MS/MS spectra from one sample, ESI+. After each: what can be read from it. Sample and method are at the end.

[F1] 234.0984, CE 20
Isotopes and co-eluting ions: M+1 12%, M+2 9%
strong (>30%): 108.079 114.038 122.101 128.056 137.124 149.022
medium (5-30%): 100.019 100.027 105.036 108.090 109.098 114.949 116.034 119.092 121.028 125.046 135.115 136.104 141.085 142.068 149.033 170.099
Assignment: Best ion formula, uncertain: C10H20NOS2+. This scan alone may not settle the call. Much of the strong signal is not assigned to this ion. Eluted at 0.5 min.

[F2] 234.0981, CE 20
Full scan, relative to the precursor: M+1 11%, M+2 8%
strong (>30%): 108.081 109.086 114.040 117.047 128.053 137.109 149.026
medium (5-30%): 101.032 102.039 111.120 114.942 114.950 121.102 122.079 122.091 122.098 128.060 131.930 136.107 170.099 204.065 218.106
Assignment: Best ion formula, uncertain: C10H20NOS2+. This scan alone may not settle the call. Much of the strong signal is not assigned to this ion. Eluted at 0.5 min.

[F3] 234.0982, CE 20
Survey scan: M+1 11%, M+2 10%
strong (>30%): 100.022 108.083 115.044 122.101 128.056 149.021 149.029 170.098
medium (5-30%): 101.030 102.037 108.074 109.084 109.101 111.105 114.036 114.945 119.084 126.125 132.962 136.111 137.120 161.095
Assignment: Best ion formula, uncertain: C10H20NOS2+. This scan alone may not settle the call. Much of the strong signal is not assigned to this ion. Eluted at 0.5 min.

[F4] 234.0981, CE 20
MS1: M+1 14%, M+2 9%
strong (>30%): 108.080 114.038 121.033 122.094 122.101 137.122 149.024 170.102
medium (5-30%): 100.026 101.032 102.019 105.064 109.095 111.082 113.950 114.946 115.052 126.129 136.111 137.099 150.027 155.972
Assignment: Best ion formula, uncertain: C10H20NOS2+. This scan alone may not settle the call. Much of the strong signal is not assigned to this ion. Eluted at 0.4 min.

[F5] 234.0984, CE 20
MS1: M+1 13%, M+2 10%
strong (>30%): 100.025 108.080 [C7H10N+ (C3H10OS2 lost)] 109.089 114.037 [C5H8NS+ (C5H12OS lost)] 114.950 115.050 137.121 149.028 170.107
medium (5-30%): 100.019 101.038 [C8H5+ (C2H15NOS2 lost)] 102.029 102.035 105.069 [C8H9+ (C2H11NOS2 lost)] 107.086 [C8H11+ (C2H9NOS2 lost)] 123.100 124.038 126.119 138.869 149.013 171.113 207.098
Assignment: Likely 1-isothiocyanato-8-methanesulfinyloctane, C[S+]([O-])CCCCCCCCN=C=S (C10H19NOS2, [M+H]+). This scan alone may not settle the call. Confidence 0.79. Eluted at 0.5 min.
Possible structures for C10H19NOS2 [M+H]+ (probability): 1-isothiocyanato-8-methanesulfinyloctane, C[S+]([O-])CCCCCCCCN=C=S, p=0.79; other, p=0.21

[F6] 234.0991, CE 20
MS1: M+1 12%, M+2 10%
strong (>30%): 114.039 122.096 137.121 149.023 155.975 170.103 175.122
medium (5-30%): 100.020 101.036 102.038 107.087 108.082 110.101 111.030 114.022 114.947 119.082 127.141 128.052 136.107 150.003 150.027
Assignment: Best ion formula, uncertain: C10H20NOS2+. This scan alone may not settle the call. Much of the strong signal is not assigned to this ion. Eluted at 0.5 min.

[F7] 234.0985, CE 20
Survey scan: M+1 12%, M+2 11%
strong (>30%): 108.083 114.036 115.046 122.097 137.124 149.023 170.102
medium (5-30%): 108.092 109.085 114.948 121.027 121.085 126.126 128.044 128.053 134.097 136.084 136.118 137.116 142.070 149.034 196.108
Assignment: Best ion formula, uncertain: C10H20NOS2+. This scan alone may not settle the call. Much of the strong signal is not assigned to this ion. Eluted at 0.5 min.

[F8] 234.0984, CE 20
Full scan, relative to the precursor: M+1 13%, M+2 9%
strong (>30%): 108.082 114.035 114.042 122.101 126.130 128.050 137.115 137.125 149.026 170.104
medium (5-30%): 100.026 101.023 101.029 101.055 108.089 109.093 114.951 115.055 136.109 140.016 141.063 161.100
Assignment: Best ion formula, uncertain: C10H20NOS2+. This scan alone may not settle the call. Much of the strong signal is not assigned to this ion. Eluted at 0.5 min.

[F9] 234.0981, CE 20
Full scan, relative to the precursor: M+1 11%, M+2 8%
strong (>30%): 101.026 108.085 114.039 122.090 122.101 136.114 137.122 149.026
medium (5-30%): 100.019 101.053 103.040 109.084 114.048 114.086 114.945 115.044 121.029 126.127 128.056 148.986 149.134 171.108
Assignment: Best ion formula, uncertain: C10H20NOS2+. This scan alone may not settle the call. Much of the strong signal is not assigned to this ion. Eluted at 0.5 min.

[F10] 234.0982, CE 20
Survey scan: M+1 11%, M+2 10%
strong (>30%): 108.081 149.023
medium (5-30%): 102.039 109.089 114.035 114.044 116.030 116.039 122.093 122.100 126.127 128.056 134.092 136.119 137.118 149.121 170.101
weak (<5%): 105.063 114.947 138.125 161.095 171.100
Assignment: Best ion formula, uncertain: C10H20NOS2+. This scan alone may not settle the call. Much of the strong signal is not assigned to this ion. Eluted at 0.5 min.

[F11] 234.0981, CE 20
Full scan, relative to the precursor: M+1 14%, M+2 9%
strong (>30%): 108.080 [C7H10N+ (C3H10OS2 lost)] 114.038 [C5H8NS+ (C5H12OS lost)] 122.097 [C8H12N+ (C2H8OS2 lost)] 149.024
medium (5-30%): 100.022 [C4H6NS+ (C6H14OS lost)] 105.071 109.090 110.099 111.028 115.044 119.075 121.032 128.055 136.114 137.118 137.125 139.126 141.073 [C8H13S+ (C2H7NOS lost)] 146.194 150.032 170.098 170.110
Assignment: Likely 1-isothiocyanato-8-methanesulfinyloctane, C[S+]([O-])CCCCCCCCN=C=S (C10H19NOS2, [M+H]+). This scan alone may not settle the call. Confidence 0.79. Eluted at 0.5 min.
Possible structures for C10H19NOS2 [M+H]+ (probability): 1-isothiocyanato-8-methanesulfinyloctane, C[S+]([O-])CCCCCCCCN=C=S, p=0.79; other, p=0.21

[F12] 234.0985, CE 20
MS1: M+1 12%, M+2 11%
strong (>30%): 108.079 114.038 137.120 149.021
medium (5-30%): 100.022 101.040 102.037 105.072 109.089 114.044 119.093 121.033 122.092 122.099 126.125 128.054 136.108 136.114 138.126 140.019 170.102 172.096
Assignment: Best ion formula, uncertain: C10H20NOS2+. This scan alone may not settle the call. Eluted at 0.5 min.

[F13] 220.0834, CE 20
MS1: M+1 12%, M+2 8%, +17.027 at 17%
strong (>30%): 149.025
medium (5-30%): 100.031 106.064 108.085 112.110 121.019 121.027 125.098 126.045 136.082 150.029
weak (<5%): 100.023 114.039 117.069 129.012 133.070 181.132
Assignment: Best ion formula, uncertain: C9H18NOS2+. This scan alone may not settle the call. Much of the strong signal is not assigned to this ion. Eluted at 0.4 min.

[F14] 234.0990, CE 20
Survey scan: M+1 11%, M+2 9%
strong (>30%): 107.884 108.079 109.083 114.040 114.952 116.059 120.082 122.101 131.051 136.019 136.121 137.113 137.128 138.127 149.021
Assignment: Best ion formula, uncertain: C10H20NOS2+. This scan alone may not settle the call. Much of the strong signal is not assigned to this ion. Eluted at 0.5 min.

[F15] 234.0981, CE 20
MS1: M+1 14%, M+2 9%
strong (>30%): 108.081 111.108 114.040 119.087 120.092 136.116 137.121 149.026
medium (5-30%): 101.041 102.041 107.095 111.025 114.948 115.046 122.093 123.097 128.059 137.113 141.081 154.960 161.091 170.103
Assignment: Best ion formula, uncertain: C10H20NOS2+. This scan alone may not settle the call. Much of the strong signal is not assigned to this ion. Eluted at 0.5 min.

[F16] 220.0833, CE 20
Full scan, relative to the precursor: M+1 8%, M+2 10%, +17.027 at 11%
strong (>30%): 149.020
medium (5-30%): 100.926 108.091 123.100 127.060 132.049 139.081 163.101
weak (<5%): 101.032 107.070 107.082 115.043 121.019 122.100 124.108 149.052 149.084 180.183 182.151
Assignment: Best ion formula, uncertain: C9H18NOS2+. This scan alone may not settle the call. Much of the strong signal is not assigned to this ion. Eluted at 0.4 min.

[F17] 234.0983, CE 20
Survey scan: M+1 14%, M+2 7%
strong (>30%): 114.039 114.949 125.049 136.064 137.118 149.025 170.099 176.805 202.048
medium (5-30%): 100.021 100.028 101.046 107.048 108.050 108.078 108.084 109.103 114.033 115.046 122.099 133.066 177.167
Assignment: Best ion formula, uncertain: C10H20NOS2+. This scan alone may not settle the call. Much of the strong signal is not assigned to this ion. Eluted at 0.5 min.

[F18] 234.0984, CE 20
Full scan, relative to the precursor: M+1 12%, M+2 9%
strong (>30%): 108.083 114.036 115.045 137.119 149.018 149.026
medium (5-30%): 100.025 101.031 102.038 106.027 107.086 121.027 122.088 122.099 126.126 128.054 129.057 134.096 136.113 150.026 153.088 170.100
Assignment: Best ion formula, uncertain: C10H20NOS2+. This scan alone may not settle the call. Much of the strong signal is not assigned to this ion. Eluted at 0.5 min.

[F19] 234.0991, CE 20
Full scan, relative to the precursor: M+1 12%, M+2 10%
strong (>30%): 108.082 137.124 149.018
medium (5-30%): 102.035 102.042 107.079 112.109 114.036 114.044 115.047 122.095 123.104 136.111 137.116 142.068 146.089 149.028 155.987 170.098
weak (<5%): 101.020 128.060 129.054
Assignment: Best ion formula, uncertain: C10H20NOS2+. This scan alone may not settle the call. Eluted at 0.5 min.

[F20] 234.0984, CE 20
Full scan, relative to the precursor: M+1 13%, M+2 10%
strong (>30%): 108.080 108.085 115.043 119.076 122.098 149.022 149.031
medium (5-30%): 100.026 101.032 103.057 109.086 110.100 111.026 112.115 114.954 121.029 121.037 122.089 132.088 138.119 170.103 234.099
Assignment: Best ion formula, uncertain: C10H20NOS2+. This scan alone may not settle the call. Much of the strong signal is not assigned to this ion. Eluted at 0.5 min.

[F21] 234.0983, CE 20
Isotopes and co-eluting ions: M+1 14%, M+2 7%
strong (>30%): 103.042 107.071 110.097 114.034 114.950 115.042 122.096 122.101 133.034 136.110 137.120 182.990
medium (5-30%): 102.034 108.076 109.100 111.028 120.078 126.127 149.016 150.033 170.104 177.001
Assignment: Best ion formula, uncertain: C10H20NOS2+. This scan alone may not settle the call. Much of the strong signal is not assigned to this ion. Eluted at 0.5 min.

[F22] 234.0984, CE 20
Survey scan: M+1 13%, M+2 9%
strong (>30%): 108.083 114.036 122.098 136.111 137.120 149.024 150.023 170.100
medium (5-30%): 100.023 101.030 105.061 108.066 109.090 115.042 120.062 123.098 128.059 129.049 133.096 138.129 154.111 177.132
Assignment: [M+H]+ of C10H19NOS2; a weak lead is 1-isothiocyanato-8-methanesulfinyloctane, C[S+]([O-])CCCCCCCCN=C=S or something close to it. Eluted at 0.5 min.

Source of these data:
Listed for the study as a whole: Arabidopsis thaliana, Oryza sativa, Solanum melongena, blank sample
Acquired on: Waters XEVO-G2QTOF
Data set: A lipidome atlas in MS-DIAL 4 (Plants study)
Accession: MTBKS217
